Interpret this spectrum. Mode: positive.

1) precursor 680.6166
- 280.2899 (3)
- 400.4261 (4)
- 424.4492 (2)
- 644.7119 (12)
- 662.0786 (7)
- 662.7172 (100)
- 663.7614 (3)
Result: Composition C42H82NO5+; not identified further. A better scan would help confirm this. Some main peaks are unassigned, so the spectrum may be mixed. RT 23.6 min.

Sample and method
Source given for the study: soil microbial community
Instrument: LTQ Orbitrap Velos Pro
Preparation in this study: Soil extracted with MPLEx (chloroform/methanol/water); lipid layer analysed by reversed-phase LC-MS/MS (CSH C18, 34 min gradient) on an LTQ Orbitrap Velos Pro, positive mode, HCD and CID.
Material: arid grassland soil
Treatment: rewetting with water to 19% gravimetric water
Time: 90 min after wet-up
Method: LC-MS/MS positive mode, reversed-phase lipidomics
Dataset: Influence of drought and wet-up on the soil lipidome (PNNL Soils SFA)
